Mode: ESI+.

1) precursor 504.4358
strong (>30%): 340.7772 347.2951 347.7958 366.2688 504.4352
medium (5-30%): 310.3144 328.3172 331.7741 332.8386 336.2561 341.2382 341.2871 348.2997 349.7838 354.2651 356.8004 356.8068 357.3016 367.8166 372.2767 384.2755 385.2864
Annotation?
Unknown. Retention 717 s.

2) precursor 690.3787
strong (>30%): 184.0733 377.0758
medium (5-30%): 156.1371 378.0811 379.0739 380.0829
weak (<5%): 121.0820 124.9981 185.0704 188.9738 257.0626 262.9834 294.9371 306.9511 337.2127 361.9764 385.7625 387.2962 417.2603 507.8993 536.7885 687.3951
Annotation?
Ranked ion formulas (unconfirmed): C30H62NO12P2+, score 0.28. Retention 681 s.

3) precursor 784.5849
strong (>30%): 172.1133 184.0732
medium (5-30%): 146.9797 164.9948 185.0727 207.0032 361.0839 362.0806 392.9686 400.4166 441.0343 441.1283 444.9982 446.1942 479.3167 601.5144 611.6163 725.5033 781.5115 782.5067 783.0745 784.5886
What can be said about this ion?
Likely the lipid PC 36:3 (C44H82NO8P, [M+H]+). Retention 687 s.
Peaks:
784.5886 precursor
725.5033 C41H74O8P+ loss of C3H9N
611.6163 C43H79O+
479.3167 C24H48O7P+
446.1942 C20H33NO8P+
400.4166 C25H54NO2+
207.0032 C6H8O6P+
172.1133 C12H14N+
164.9948 C4H6O5P+

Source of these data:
Source given for the study: mixed oral bacterial isolates
Instrument: maXis
Preparation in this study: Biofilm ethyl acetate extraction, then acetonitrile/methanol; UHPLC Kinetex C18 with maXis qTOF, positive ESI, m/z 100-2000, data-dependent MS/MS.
Material: biofilm extract
Study: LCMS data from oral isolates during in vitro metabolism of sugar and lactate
